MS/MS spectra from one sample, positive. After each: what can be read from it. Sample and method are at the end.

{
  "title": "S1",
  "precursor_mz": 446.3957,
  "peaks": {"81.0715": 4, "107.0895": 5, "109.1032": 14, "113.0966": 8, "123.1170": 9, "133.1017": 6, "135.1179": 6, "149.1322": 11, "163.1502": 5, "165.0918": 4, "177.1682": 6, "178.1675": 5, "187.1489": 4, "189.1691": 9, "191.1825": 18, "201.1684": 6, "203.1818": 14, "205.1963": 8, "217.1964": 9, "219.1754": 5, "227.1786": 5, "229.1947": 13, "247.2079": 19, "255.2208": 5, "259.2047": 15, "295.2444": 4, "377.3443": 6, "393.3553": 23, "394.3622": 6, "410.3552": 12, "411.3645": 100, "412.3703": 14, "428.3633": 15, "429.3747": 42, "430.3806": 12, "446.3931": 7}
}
Ion C29H52NO2+, likely [M+NH4]+ of C29H48O2; structure open. This scan alone may not settle the call. Elutes at 799 s.
Fragment ions: 81.0715 = C6H9+; 113.0966 = C7H13O+; 187.1489 = C14H19+; 205.1963 = C15H25+; 217.1964 = C16H25+; 219.1754 = C15H23O+; 227.1786 = C17H23+; 229.1947 = C17H25+; 247.2079 = C17H27O+; 259.2047 = C18H27O+; 377.3443 = C25H45O2+ (loss of C4H7N); 393.3553 = C29H45+ (loss of 2 H2O + NH3); 411.3645 = C29H47O+ (loss of H2O + NH3); 429.3747 = C29H49O2+ (loss of NH3); 446.3931 = C29H52NO2+ (precursor)

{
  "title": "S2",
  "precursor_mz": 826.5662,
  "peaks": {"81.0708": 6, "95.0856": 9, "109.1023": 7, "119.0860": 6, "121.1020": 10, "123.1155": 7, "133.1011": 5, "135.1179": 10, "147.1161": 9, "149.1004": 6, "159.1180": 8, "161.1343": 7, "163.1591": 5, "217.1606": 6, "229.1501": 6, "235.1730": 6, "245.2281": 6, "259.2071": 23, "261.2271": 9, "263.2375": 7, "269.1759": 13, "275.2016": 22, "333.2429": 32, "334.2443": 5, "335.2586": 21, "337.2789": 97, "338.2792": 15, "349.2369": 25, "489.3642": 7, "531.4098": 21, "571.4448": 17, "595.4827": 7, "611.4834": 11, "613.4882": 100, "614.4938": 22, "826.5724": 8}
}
By mass alone: 109.1023 C8H13+, 81.0708 C6H9+. Elutes at 806 s.

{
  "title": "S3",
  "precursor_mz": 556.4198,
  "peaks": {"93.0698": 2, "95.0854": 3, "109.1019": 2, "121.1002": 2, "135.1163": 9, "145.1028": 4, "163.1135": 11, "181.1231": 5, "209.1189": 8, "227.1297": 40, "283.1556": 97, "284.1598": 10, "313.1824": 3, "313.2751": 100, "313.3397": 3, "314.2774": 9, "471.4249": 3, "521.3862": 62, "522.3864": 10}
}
Ion formula probably C31H58NO7+. Elutes at 807 s.
Fragment ions: 181.1231 = C11H17O2+; 313.2751 = C19H37O3+; 521.3862 = C31H53O6+ (loss of H2O + NH3)

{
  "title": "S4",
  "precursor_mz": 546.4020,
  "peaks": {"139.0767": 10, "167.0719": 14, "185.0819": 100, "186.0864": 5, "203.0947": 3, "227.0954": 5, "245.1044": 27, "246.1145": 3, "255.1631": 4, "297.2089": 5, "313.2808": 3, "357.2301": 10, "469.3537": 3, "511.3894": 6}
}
Ion formula probably C29H56NO8+. Elutes at 808 s.
Fragment ions: 139.0767 = C8H11O2+; 185.0819 = C9H13O4+; 357.2301 = C19H33O6+

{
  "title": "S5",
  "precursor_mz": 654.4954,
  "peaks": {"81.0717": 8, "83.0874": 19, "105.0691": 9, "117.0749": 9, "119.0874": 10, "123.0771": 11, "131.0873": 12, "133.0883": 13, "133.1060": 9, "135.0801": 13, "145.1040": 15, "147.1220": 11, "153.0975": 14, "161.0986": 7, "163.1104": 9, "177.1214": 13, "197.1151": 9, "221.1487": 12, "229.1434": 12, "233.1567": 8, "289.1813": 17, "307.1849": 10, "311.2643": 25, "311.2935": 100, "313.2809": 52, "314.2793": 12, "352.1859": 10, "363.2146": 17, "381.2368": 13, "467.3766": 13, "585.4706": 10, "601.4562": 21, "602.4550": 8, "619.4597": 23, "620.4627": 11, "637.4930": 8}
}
Ion formula probably C37H68NO8+. This scan alone may not settle the call. Elutes at 809 s.
Fragment ions: 105.0691 = C8H9+; 135.0801 = C9H11O+; 163.1104 = C11H15O+; 197.1151 = C11H17O3+; 229.1434 = C12H21O4+; 289.1813 = C18H25O3+; 311.2935 = C20H39O2+; 467.3766 = C28H51O5+; 585.4706 = C34H65O7+ (loss of C3H3NO); 619.4597 = C37H63O7+ (loss of H2O + NH3)

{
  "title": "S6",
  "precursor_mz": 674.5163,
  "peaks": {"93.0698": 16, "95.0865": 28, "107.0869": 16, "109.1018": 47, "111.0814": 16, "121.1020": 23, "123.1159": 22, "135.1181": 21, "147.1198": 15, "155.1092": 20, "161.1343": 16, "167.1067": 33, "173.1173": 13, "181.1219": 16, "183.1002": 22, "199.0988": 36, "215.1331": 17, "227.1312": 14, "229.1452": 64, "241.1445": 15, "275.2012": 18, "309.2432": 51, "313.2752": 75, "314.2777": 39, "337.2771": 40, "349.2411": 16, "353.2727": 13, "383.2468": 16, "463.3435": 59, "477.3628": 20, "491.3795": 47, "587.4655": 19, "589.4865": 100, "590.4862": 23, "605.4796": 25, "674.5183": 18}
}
By mass alone: 109.1018 C8H13+, 107.0869 C8H11+, 95.0865 C7H11+. Candidate ion formulas, none certain: C37H73NO7P+ (96% of fragment height). Elutes at 811 s.

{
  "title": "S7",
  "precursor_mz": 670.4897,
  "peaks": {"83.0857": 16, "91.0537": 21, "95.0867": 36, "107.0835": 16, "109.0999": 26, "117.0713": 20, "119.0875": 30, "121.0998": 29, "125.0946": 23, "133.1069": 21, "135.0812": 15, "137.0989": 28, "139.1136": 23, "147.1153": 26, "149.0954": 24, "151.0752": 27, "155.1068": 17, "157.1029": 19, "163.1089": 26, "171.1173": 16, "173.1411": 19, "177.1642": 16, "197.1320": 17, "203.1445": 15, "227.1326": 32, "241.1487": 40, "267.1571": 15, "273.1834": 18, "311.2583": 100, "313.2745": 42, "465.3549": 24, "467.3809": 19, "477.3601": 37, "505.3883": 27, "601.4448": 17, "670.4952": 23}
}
Ion formula probably C37H68NO9+. This scan alone may not settle the call. Elutes at 811 s.
Fragment ions: 83.0857 = C6H11+; 91.0537 = C7H7+; 95.0867 = C7H11+; 107.0835 = C8H11+; 109.0999 = C8H13+; 117.0713 = C9H9+; 125.0946 = C8H13O+; 135.0812 = C9H11O+; 149.0954 = C10H13O+; 151.0752 = C9H11O2+; 155.1068 = C9H15O2+; 171.1173 = C13H15+; 177.1642 = C13H21+; 197.1320 = C15H17+; 203.1445 = C14H19O+; 267.1571 = C15H23O4+; 273.1834 = C18H25O2+; 311.2583 = C19H35O3+; 313.2745 = C19H37O3+; 465.3549 = C28H49O5+; 477.3601 = C29H49O5+; 505.3883 = C31H53O5+; 670.4952 = C37H68NO9+ (precursor)

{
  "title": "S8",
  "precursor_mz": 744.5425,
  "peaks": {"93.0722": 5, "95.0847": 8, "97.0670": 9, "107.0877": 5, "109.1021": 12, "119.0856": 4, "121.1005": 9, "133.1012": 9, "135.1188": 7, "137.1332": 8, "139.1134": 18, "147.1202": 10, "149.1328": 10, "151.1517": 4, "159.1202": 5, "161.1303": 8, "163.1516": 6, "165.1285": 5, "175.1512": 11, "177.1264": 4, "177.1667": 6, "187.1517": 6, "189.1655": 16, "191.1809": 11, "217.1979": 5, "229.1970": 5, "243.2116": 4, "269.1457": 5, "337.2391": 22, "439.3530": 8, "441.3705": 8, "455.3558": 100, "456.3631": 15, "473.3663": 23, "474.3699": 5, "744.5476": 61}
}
By mass alone: 137.1332 C10H17+, 109.1021 C8H13+. Elutes at 813 s.

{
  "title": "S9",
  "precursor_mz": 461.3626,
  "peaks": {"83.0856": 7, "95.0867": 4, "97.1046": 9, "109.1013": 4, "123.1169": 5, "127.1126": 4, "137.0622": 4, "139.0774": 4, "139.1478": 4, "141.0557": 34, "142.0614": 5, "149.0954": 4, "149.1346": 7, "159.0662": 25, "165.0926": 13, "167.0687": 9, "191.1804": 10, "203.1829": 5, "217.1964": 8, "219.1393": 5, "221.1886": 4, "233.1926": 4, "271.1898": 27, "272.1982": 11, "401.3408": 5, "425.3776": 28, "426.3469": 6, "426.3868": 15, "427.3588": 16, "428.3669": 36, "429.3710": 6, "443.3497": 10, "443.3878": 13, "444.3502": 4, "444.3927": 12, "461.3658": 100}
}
Ion formula probably C29H49O4+. This scan alone may not settle the call. Elutes at 813 s.
Possible structures for C29H48O4 [M+H]+ (probability): Lexacalcitol, C=C1C(=CC=C2CCCC3(C)C2CCC3C(C)OCCCC(O)(CC)CC)CC(O)CC1O 0.17; none of these 0.83
Fragment ions: 83.0856 = C6H11+; 95.0867 = C7H11+; 109.1013 = C8H13+; 127.1126 = C8H15O+; 139.1478 = C10H19+; 141.0557 = C7H9O3+; 149.0954 = C10H13O+; 159.0662 = C7H11O4+; 165.0926 = C10H13O2+; 167.0687 = C9H11O3+; 191.1804 = C14H23+; 217.1964 = C16H25+; 219.1393 = C14H19O2+; 221.1886 = C15H25O+; 271.1898 = C15H27O4+; 401.3408 = C27H45O2+ (loss of C2H4O2); 443.3497 = C29H47O3+ (loss of H2O); 461.3658 = C29H49O4+ (precursor)

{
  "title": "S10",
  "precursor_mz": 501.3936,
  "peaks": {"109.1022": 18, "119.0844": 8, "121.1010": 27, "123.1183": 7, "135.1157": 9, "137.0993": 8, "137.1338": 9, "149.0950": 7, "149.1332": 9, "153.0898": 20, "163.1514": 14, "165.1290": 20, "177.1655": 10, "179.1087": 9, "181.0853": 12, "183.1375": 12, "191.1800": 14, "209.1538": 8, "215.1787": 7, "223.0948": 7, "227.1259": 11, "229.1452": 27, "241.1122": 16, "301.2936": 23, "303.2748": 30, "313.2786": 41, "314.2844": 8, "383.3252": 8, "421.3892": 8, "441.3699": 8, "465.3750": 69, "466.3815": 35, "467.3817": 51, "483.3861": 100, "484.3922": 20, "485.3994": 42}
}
Ion formula probably C32H53O4+. Elutes at 813 s.
Fragment ions: 109.1022 = C8H13+; 119.0844 = C9H11+; 137.1338 = C10H17+; 149.0950 = C10H13O+; 153.0898 = C9H13O2+; 165.1290 = C11H17O+; 177.1655 = C13H21+; 181.0853 = C10H13O3+; 183.1375 = C11H19O2+; 191.1800 = C14H23+; 209.1538 = C13H21O2+; 215.1787 = C16H23+; 223.0948 = C12H15O4+; 227.1259 = C12H19O4+; 229.1452 = C12H21O4+; 441.3699 = C30H49O2+ (loss of C2H4O2); 465.3750 = C32H49O2+ (loss of 2 H2O); 483.3861 = C32H51O3+ (loss of H2O)

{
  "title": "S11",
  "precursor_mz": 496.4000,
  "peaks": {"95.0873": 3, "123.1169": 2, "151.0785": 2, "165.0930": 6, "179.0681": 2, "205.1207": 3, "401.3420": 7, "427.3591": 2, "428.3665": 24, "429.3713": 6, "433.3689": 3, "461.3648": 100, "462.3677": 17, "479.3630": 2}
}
Ion C29H54NO5+, likely [M+NH4]+ of C29H50O5; structure open. Elutes at 816 s.
Fragment ions: 401.3420 = C27H45O2+ (loss of C2H9NO3); 461.3648 = C29H49O4+ (loss of H2O + NH3)

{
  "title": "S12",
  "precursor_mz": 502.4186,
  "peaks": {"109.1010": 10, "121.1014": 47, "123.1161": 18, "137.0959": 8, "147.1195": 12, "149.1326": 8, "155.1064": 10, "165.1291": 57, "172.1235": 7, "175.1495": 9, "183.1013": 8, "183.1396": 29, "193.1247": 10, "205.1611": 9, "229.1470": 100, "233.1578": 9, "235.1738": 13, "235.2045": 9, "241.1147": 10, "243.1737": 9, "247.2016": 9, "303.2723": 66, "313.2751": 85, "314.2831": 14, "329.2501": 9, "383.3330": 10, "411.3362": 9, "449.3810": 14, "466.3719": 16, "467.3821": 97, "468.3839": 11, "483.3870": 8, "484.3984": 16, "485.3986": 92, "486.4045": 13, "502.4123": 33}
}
Precursor loses H2O + NH3 to 467.3821. Elutes at 817 s.

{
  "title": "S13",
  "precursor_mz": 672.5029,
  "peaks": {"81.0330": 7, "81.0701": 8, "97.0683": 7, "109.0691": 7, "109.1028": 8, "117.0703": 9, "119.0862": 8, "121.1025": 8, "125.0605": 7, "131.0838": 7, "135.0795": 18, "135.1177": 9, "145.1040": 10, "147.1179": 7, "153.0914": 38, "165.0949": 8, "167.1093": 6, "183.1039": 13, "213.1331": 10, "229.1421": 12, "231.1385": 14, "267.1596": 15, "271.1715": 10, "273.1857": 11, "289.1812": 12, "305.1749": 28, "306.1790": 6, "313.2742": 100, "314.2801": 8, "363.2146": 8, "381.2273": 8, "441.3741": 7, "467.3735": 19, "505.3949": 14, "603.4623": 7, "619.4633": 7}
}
Ion formula probably C37H70NO9+. This scan alone may not settle the call. Elutes at 819 s.
Fragment ions: 81.0330 = C5H5O+; 81.0701 = C6H9+; 109.1028 = C8H13+; 117.0703 = C9H9+; 119.0862 = C9H11+; 125.0605 = C7H9O2+; 131.0838 = C10H11+; 135.0795 = C9H11O+; 153.0914 = C9H13O2+; 229.1421 = C12H21O4+; 231.1385 = C15H19O2+; 267.1596 = C15H23O4+; 271.1715 = C18H23O2+; 273.1857 = C18H25O2+; 289.1812 = C18H25O3+; 305.1749 = C18H25O4+; 313.2742 = C19H37O3+; 363.2146 = C21H31O5+; 467.3735 = C28H51O5+

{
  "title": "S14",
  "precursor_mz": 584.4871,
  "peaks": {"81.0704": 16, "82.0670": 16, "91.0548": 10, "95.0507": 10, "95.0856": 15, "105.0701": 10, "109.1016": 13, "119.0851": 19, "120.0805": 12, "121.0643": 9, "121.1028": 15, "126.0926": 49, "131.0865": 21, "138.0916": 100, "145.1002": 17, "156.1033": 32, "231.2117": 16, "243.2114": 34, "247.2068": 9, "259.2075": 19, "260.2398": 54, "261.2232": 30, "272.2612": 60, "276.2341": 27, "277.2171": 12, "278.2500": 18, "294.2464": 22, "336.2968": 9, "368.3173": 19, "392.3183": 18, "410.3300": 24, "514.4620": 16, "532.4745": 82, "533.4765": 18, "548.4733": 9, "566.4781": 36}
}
Ion C34H66NO6+, likely [M+H]+ of C34H65NO6; structure open. Elutes at 820 s.
Fragment ions: 81.0704 = C6H9+; 91.0548 = C7H7+; 95.0507 = C6H7O+; 95.0856 = C7H11+; 105.0701 = C8H9+; 109.1016 = C8H13+; 119.0851 = C9H11+; 120.0805 = C8H10N+; 121.0643 = C8H9O+; 126.0926 = C7H12NO+; 131.0865 = C10H11+; 138.0916 = C8H12NO+; 145.1002 = C11H13+; 156.1033 = C8H14NO2+; 231.2117 = C17H27+; 243.2114 = C18H27+; 247.2068 = C17H27O+; 259.2075 = C18H27O+; 260.2398 = C18H30N+; 261.2232 = C18H29O+; 276.2341 = C18H30NO+; 277.2171 = C18H29O2+; 278.2500 = C18H32NO+; 368.3173 = C22H42NO3+; 410.3300 = C24H44NO4+; 566.4781 = C34H64NO5+ (loss of H2O)

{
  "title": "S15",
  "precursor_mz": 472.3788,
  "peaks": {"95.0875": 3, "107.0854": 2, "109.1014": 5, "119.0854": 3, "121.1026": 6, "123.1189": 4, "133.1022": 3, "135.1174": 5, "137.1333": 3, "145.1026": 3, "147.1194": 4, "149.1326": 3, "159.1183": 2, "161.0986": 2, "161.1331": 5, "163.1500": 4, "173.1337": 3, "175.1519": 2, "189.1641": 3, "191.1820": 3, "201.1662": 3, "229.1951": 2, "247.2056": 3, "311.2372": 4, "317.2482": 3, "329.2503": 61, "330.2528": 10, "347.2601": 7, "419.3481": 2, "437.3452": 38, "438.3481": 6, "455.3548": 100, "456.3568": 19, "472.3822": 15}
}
Composition C28H51NNaO3+; not identified further. This ion alone may not settle the call. Elutes at 821 s.

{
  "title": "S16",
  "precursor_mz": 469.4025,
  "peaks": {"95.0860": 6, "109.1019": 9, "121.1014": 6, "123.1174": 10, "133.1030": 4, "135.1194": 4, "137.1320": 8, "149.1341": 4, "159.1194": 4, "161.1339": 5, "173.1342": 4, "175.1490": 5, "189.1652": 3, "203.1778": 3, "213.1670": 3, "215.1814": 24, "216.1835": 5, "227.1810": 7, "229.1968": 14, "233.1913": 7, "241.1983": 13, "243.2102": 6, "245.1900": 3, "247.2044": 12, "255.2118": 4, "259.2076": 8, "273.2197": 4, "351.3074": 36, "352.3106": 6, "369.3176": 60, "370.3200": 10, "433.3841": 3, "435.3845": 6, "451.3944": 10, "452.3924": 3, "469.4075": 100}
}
Ion formula probably C32H53O2+. This scan alone may not settle the call. Elutes at 822 s.
Possible structures for C32H52O2 [M+H]+ (probability): beta-amyrin acetate, CC(=O)OC1CCC2(C)C(CCC3(C)C2CC=C2C4CC(C)(C)CCC4(C)CCC23C)C1(C)C 0.07; CC(=O)OC1CCC2(C)C(CCC3(C)C2CC=C2C4C(C)C(C)CCC4(C)CCC23C)C1(C)C 0.06; none of these 0.87
Fragment ions: 95.0860 = C7H11+; 109.1019 = C8H13+; 137.1320 = C10H17+; 189.1652 = C14H21+; 203.1778 = C15H23+; 215.1814 = C16H23+; 227.1810 = C17H23+; 229.1968 = C17H25+; 233.1913 = C16H25O+; 243.2102 = C18H27+; 245.1900 = C17H25O+; 247.2044 = C17H27O+; 255.2118 = C19H27+; 259.2076 = C18H27O+; 273.2197 = C19H29O+; 351.3074 = C26H39+; 369.3176 = C26H41O+; 433.3841 = C32H49+ (loss of 2 H2O); 451.3944 = C32H51O+ (loss of H2O); 469.4075 = C32H53O2+ (precursor)

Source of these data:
Source given for the study: eudicotyledons
MS platform: Maxis II q-TOF
Preparation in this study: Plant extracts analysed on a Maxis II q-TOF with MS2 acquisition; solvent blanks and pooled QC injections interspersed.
Dataset: Various plant parts
MassIVE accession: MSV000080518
